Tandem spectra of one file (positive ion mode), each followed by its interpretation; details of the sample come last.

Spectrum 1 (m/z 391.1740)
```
[119.0854,4] <C9H11+>
[133.1010,5] <C10H13+>
[149.0234,100] <C8H5O3+>
[159.1172,4]
[167.0338,10] <C8H7O4+>
[239.1435,4]
[285.1491,4]
[285.1851,4]
[309.1484,4]
[309.1856,4]
[313.1436,4]
[327.1586,5] <C20H23O4+>
[327.1960,6]
[331.1533,4] <C19H23O5+>
[345.1693,7] <C20H25O5+>
[345.2063,4]
[350.1340,5]
[355.1901,5]
[359.1483,6] <C20H23O6+>
[373.1594,9]
[373.2050,9]
[391.1726,46] <C21H27O7+ (precursor)>
```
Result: C21H27O7+; most likely C21H26O7 as [M+H]+. No structure assigned. Estimated probability 0.80. It comes off at 7.3 min.

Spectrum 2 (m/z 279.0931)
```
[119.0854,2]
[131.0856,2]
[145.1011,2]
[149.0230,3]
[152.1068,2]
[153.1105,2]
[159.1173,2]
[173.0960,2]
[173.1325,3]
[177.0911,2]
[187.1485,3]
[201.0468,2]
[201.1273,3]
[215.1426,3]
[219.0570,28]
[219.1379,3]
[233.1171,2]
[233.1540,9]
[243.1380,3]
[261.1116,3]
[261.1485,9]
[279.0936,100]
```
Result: The ion is C18H16OP+. It comes off at 7.8 min.

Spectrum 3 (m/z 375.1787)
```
[93.0701,4] <C7H9+>
[95.0854,4] <C7H11+>
[109.0648,3] <C7H9O+>
[119.0853,3] <C9H11+>
[159.1165,4] <C12H15+>
[161.0959,4] <C11H13O+>
[171.1167,3] <C13H15+>
[187.1114,4] <C13H15O+>
[195.1171,4] <C15H15+>
[265.1593,3] <C19H21O+>
[269.1547,4] <C18H21O2+>
[283.1700,6] <C19H23O2+>
[297.1847,3] <C20H25O2+>
[311.1644,8] <C20H23O3+>
[313.1768,4]
[329.1749,6] <C20H25O4+>
[339.1594,4] <C21H23O4+>
[339.1968,4]
[343.1518,10]
[357.1692,13] <C21H25O5+>
[357.2066,4]
[375.1786,100] <C21H27O6+ (precursor)>
```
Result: Ion formula probably C21H27O6+. A better scan would help confirm this. Estimated probability 0.86. It comes off at 7.8 min.

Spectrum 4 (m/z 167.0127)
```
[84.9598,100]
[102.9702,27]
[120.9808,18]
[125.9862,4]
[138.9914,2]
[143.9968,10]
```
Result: Likely inorganic or metal-containing ion. Estimated probability 0.80. It comes off at 7.2 min.

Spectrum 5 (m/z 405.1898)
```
[119.0859,4] <C9H11+>
[121.1013,5] <C9H13+>
[135.0805,4] <C9H11O+>
[145.1014,6] <C11H13+>
[159.1167,4] <C12H15+>
[161.0961,4] <C11H13O+>
[185.1321,4] <C14H17+>
[213.1262,4]
[281.1536,5] <C19H21O2+>
[295.1688,5] <C20H23O2+>
[299.1644,5] <C19H23O3+>
[313.1803,5] <C20H25O3+>
[323.1640,5] <C21H23O3+>
[327.1585,6] <C20H23O4+>
[341.1754,8] <C21H25O4+>
[341.2109,4]
[359.1857,6] <C21H27O5+>
[369.1675,8]
[373.1629,9]
[387.1786,14]
[387.2193,5]
[405.1893,100] <C22H29O7+ (precursor)>
```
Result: C22H29O7+; most likely C22H28O7 as [M+H]+. No structure assigned. Estimated probability 0.86. It comes off at 7.3 min.

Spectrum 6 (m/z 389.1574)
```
[107.0857,4] <C8H11+>
[133.1012,3] <C10H13+>
[145.1007,4] <C11H13+>
[159.1170,3] <C12H15+>
[161.0963,4] <C11H13O+>
[171.1165,4] <C13H15+>
[175.1120,3] <C12H15O+>
[185.1329,3] <C14H17+>
[283.1337,3] <C18H19O3+>
[283.1688,4]
[307.1692,5]
[311.1647,4]
[325.1799,8]
[327.1572,3] <C18H24NaO4+>
[343.1531,3]
[343.1903,7]
[345.1672,8] <C18H26NaO5+>
[353.1748,5]
[357.1295,5]
[371.1465,7] <C19H24NaO6+>
[371.1855,13]
[389.1570,100] <C19H26NaO7+ (precursor)>
```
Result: Ion formula probably C19H26NaO7+. Estimated probability 0.74. It comes off at 7.1 min.

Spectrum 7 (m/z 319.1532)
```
[109.1014,7] <C8H13+>
[137.0960,16] <C9H13O+>
[145.1011,7] <C11H13+>
[157.1014,9] <C12H13+>
[159.1171,8] <C12H15+>
[171.1166,9] <C13H15+>
[173.1324,8] <C13H17+>
[185.1329,9] <C14H17+>
[213.1274,8] <C15H17O+>
[217.1580,10] <C15H21O+>
[227.1434,8] <C16H19O+>
[231.1382,7] <C15H19O2+>
[245.1539,20] <C16H21O2+>
[255.1370,11]
[255.1745,7]
[259.1332,7] <C16H19O3+>
[261.1097,11]
[273.1489,18] <C17H21O3+>
[273.1845,11]
[301.1430,24] <C18H21O4+>
[301.1797,17]
[319.1524,100] <C18H23O5+ (precursor)>
```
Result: Ion formula probably C18H23O5+. Estimated probability 0.81. It comes off at 7.7 min.

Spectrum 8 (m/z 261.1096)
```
[107.0856,13] <C8H11+>
[131.0856,10] <C10H11+>
[133.1013,10] <C10H13+>
[135.0800,14] <C9H11O+>
[145.1011,15] <C11H13+>
[157.1012,13] <C12H13+>
[159.0806,12] <C11H11O+>
[159.1170,15] <C12H15+>
[171.1169,15]
[173.0960,16] <C12H13O+>
[173.1329,21]
[187.1119,19] <C13H15O+>
[187.1480,13]
[197.0962,10]
[197.1329,11]
[201.0910,16] <C13H13O2+>
[201.1277,18]
[215.1066,27]
[215.1430,25]
[243.1013,54]
[243.1373,27]
[261.1111,100] <C13H18NaO4+ (precursor)>
```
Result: C13H18NaO4+; most likely C13H18O4 as [M+Na]+. No structure assigned. Estimated probability 0.87. It comes off at 7.5 min.

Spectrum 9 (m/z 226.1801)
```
[81.0701,27] <C6H9+>
[83.0857,27] <C6H11+>
[84.9598,39]
[93.0700,12] <C7H9+>
[95.0854,23] <C7H11+>
[97.1013,19] <C7H13+>
[102.9702,8]
[107.0854,16] <C8H11+>
[109.1011,7] <C8H13+>
[121.1012,17] <C9H13+>
[124.1121,7] <C8H14N+>
[134.0125,6]
[143.9968,19]
[162.0075,61]
[163.1480,31] <C12H19+>
[173.1326,9] <C13H17+>
[180.0181,7]
[180.1747,77] <C12H22N+>
[181.1589,15] <C12H21O+>
[198.1848,9] <C12H24NO+>
[208.1700,6] <C13H22NO+>
[226.1802,100] <C13H24NO2+ (precursor)>
```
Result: Ion formula probably C13H24NO2+. Estimated probability 0.80. It comes off at 7.4 min.

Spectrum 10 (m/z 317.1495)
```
[119.0854,3]
[145.1012,3]
[157.1012,4]
[159.1169,3]
[171.1165,4] <C13H15+>
[173.0958,3]
[183.1165,4] <C14H15+>
[187.1118,3]
[211.1120,4]
[211.1472,4]
[243.1131,100] <C14H15N2O2+>
[243.1359,5]
[253.1219,3]
[253.1593,4]
[257.1194,3]
[257.1522,5]
[271.1335,6]
[271.1696,11]
[275.1396,5] <C15H19N2O3+>
[285.1235,28] <C16H17N2O3+>
[299.1285,7]
[299.1647,8]
```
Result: C17H21N2O4+; most likely C17H20N2O4 as [M+H]+. No structure assigned. Estimated probability 0.77. It comes off at 7.1 min.

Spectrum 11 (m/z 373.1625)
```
[119.0856,2] <C9H11+>
[143.0859,2] <C11H11+>
[157.1010,3] <C12H13+>
[185.0961,4] <C13H13O+>
[199.1118,4] <C14H15O+>
[200.1193,4] <C14H16O+•>
[267.1373,2] <C18H19O2+>
[281.1527,3]
[309.1488,2]
[309.1848,4]
[311.1624,3] <C18H24NaO3+>
[327.0242,14]
[327.1587,4]
[327.1968,4]
[329.1726,4] <C18H26NaO4+>
[332.1561,4]
[337.1439,3]
[337.1805,3]
[341.1375,2]
[355.1528,6] <C19H24NaO5+>
[355.1895,13]
[373.1621,100] <C19H26NaO6+ (precursor)>
```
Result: Ion formula probably C19H26NaO6+. A better scan would help confirm this. Estimated probability 0.70. It comes off at 7.4 min.

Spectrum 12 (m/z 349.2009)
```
[105.0701,28] <C8H9+>
[107.0855,29] <C8H11+>
[119.0855,31] <C9H11+>
[123.0806,29] <C8H11O+>
[133.1015,37] <C10H13+>
[145.1018,32] <C11H13+>
[157.1012,29] <C12H13+>
[229.1228,30] <C15H17O2+>
[257.1532,32] <C17H21O2+>
[271.1691,28] <C18H23O2+>
[275.1282,27] <C16H19O4+>
[285.1487,38] <C18H21O3+>
[285.1846,55] <C19H25O2+>
[289.1807,30] <C18H25O3+>
[303.1585,36] <C18H23O4+>
[303.1952,30] <C19H27O3+>
[313.1441,31]
[313.1805,40] <C20H25O3+>
[317.1367,25]
[331.1533,65]
[331.1909,80] <C20H27O4+>
[349.2014,100] <C20H29O5+ (precursor)>
```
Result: C20H29O5+; most likely C20H28O5 as [M+H]+. No structure assigned. Estimated probability 0.85. It comes off at 7.9 min.

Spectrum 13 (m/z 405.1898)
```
[93.0701,6] <C7H9+>
[95.0856,6] <C7H11+>
[105.0700,8] <C8H9+>
[107.0855,7] <C8H11+>
[119.0855,7] <C9H11+>
[159.1165,6] <C12H15+>
[171.1165,6] <C13H15+>
[173.1322,7] <C13H17+>
[295.1701,7] <C20H23O2+>
[323.1640,6] <C21H23O3+>
[323.2000,9]
[327.1588,9] <C20H23O4+>
[341.1734,12]
[341.2118,12]
[359.1844,13] <C21H27O5+>
[359.2224,8]
[369.1693,10] <C22H25O5+>
[369.2066,10]
[373.1623,14]
[387.1758,18]
[387.2184,10]
[405.1891,100] <C22H29O7+ (precursor)>
```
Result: C22H29O7+; most likely C22H28O7 as [M+H]+. No structure assigned. Estimated probability 0.84. It comes off at 7.9 min.

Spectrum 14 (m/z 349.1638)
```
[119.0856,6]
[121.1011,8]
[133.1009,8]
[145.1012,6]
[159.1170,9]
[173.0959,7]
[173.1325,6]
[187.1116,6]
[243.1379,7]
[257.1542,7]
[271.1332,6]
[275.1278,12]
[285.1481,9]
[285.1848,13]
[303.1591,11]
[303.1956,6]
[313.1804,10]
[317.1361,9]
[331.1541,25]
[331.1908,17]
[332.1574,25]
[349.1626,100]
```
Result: Neutral losses: H2O to 331.1541, CH2O2 to 303.1591, CH2O2 + H2O to 285.1481, C6H10O5 to 187.1116. By mass alone: 173.1325 C13H17+, 159.1170 C12H15+, 145.1012 C11H13+, 133.1009 C10H13+, 121.1011 C9H13+, 119.0856 C9H11+. No confident formula. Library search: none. It comes off at 7.9 min.

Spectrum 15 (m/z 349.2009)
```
[83.0492,32] <C5H7O+>
[119.0855,34] <C9H11+>
[149.0964,34] <C10H13O+>
[157.1011,36] <C12H13+>
[171.1169,38] <C13H15+>
[175.0757,46] <C11H11O2+>
[179.1063,33] <C11H15O2+>
[183.1015,33] <C10H15O3+>
[187.1114,34] <C13H15O+>
[229.1229,41] <C15H17O2+>
[243.1384,38] <C16H19O2+>
[257.1538,39] <C17H21O2+>
[271.1345,32]
[285.1486,67] <C18H21O3+>
[285.1844,62] <C19H25O2+>
[289.1434,34] <C17H21O4+>
[303.1593,62] <C18H23O4+>
[313.1433,42]
[313.1799,97] <C20H25O3+>
[331.1537,90]
[331.1908,100] <C20H27O4+>
[349.2012,75] <C20H29O5+ (precursor)>
```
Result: Ion formula probably C20H29O5+. Estimated probability 0.79. It comes off at 7.4 min.

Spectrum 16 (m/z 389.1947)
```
[119.0856,6] <C9H11+>
[121.1014,6] <C9H13+>
[159.1174,6] <C12H15+>
[187.1114,6] <C13H15O+>
[213.1270,5] <C15H17O+>
[223.1480,6] <C17H19+>
[269.1531,6] <C18H21O2+>
[283.1694,7] <C19H23O2+>
[297.1503,6]
[297.1852,7] <C20H25O2+>
[325.1801,12] <C21H25O3+>
[325.2125,5]
[343.1549,5] <C20H23O5+>
[343.1905,12] <C21H27O4+>
[345.1673,6]
[353.1745,9] <C22H25O4+>
[357.1318,9]
[357.1704,5] <C21H25O5+>
[371.1453,7]
[371.1849,18] <C22H27O5+>
[371.2230,6]
[389.1947,100] <C22H29O6+ (precursor)>
```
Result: The ion is C22H29O6+. A better scan would help confirm this. Estimated probability 0.94. It comes off at 7.8 min.

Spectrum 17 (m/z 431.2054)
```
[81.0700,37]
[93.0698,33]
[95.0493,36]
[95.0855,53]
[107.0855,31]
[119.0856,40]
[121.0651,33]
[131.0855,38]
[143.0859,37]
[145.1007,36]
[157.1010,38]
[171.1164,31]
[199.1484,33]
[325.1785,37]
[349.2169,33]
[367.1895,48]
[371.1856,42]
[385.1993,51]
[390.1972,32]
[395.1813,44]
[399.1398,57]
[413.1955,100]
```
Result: Neutral losses: H2O to 413.1955, CH2O2 to 385.1993, C2H4O2 to 371.1856, CH2O2 + H2O to 367.1895. By mass alone: 171.1164 C13H15+, 157.1010 C12H13+, 145.1007 C11H13+, 143.0859 C11H11+, 131.0855 C10H11+, 121.0651 C8H9O+, 119.0856 C9H11+, 107.0855 C8H11+, 95.0855 C7H11+, 95.0493 C6H7O+, 93.0698 C7H9+, 81.0700 C6H9+. No confident formula. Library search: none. It comes off at 7.8 min.

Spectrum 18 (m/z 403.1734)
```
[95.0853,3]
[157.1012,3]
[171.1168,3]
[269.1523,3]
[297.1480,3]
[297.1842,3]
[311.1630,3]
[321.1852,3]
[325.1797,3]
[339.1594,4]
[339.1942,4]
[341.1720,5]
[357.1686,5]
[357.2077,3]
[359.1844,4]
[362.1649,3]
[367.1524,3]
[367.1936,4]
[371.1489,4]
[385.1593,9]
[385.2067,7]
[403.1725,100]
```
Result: Reads as calcium adduct ion (CaC17H33NO5S+). Estimated probability 0.62. It comes off at 7.1 min.

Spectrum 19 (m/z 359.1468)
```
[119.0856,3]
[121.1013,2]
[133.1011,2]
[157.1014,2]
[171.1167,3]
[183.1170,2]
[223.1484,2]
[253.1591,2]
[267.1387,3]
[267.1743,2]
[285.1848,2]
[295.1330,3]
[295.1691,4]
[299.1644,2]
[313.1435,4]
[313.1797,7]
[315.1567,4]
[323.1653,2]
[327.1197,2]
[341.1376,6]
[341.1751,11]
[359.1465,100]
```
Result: Neutral losses: H2O to 341.1376, CH4O to 327.1197, CO2 to 315.1567. By mass alone: 171.1167 C13H15+, 157.1014 C12H13+, 133.1011 C10H13+, 121.1013 C9H13+, 119.0856 C9H11+. No confident formula. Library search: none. It comes off at 7.2 min.

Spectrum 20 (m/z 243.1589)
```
[81.0700,18] <C6H9+>
[83.0856,8] <C6H11+>
[91.0542,7] <C7H7+>
[93.0698,7] <C7H9+>
[95.0855,27] <C7H11+>
[97.0648,7] <C6H9O+>
[105.0699,12] <C8H9+>
[107.0854,6] <C8H11+>
[119.0855,18] <C9H11+>
[121.1012,8] <C9H13+>
[123.0803,14] <C8H11O+>
[133.1011,18] <C10H13+>
[135.1167,11] <C10H15+>
[137.1324,15] <C10H17+>
[147.1167,9] <C11H15+>
[161.1324,81] <C12H17+>
[171.1168,19] <C13H15+>
[179.1429,42] <C12H19O+>
[189.1273,27] <C13H17O+>
[207.1378,14] <C13H19O2+>
[225.1481,8] <C13H21O3+>
[243.1591,100] <C13H23O4+ (precursor)>
```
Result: C13H23O4+; most likely C13H22O4 as [M+H]+. No structure assigned. Class: Fatty Acyls. Estimated probability 0.97. It comes off at 7.8 min.

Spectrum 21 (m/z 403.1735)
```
[119.0852,4] <C9H11+>
[145.1008,4] <C11H13+>
[159.1168,4] <C12H15+>
[209.1315,4]
[241.1226,3] <C16H17O2+>
[283.1680,3] <C17H24NaO2+>
[293.1535,3]
[311.2003,3]
[325.1440,3] <C20H21O4+>
[339.1947,7]
[341.1729,3] <C19H26NaO4+>
[343.1521,3] <C18H24NaO5+>
[343.1898,3]
[357.1674,4] <C19H26NaO5+>
[357.2049,7]
[359.1809,5]
[362.1647,4]
[367.1912,6]
[371.1457,5] <C19H24NaO6+>
[385.1606,8]
[385.2032,8]
[403.1712,100] <C20H28NaO7+ (precursor)>
```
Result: Ion formula probably C20H28NaO7+. A better scan would help confirm this. Estimated probability 0.85. It comes off at 7.5 min.

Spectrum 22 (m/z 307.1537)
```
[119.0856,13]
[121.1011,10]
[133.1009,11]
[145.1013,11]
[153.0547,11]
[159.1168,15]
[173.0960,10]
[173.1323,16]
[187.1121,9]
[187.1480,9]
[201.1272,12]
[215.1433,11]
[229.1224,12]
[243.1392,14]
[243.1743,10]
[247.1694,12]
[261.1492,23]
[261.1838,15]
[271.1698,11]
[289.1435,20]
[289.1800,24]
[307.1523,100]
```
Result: Neutral losses: H2O to 289.1435, CH2O2 to 261.1492, C6H10O5 to 145.1013. By mass alone: 173.1323 C13H17+, 159.1168 C12H15+, 153.0547 C8H9O3+, 145.1013 C11H13+, 133.1009 C10H13+, 121.1011 C9H13+, 119.0856 C9H11+. No confident formula. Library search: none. It comes off at 8.0 min.

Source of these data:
Source given for the study: environmental samples
MS platform: Q Exactive
Study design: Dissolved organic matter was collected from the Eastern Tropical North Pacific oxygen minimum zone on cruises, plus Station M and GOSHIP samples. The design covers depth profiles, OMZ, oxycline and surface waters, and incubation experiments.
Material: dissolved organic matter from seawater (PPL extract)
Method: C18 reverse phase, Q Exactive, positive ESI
Extract: solid phase extraction (PPL), methanol
Setting: oxycline
Study: Lab ETNP 2017 and 2018
Keywords: DOM, marine metabolomes
Repository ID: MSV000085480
